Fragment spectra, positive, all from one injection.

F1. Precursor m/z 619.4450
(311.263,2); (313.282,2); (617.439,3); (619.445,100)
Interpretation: The ion is C31H64NaO10+. This scan alone may not settle the call. Eluted at 1310 s.

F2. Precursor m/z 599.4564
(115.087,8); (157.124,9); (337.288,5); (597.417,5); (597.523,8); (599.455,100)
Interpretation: Tentative composition C32H64NaO8+. This ion alone may not settle the call. Eluted at 1324 s.

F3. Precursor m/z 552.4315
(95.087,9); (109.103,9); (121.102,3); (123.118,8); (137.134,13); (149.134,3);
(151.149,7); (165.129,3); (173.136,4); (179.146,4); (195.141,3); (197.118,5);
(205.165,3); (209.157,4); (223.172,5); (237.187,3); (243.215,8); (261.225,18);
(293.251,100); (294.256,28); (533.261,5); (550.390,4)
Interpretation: Formula candidates: C32H58NO6+, score 0.53. Assuming C32H58NO6+: fragments: 293.251 C19H33O2+, 261.225 C18H29O+, 243.215 C18H27+, 223.172 C14H23O2+, 209.157 C13H21O2+, 197.118 C11H17O3+, 179.146 C12H19O+, 151.149 C11H19+, 137.134 C10H17+, 123.118 C9H15+, 109.103 C8H13+, 95.087 C7H11+. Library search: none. Eluted at 1394 s.

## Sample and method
Organism or sample type: Desmonostoc sp.
Acquired on: impact
Sample metadata: fraction: BB3; strain: Cc2 (strain 142)
Project: Fractionation of strain 142 and 5
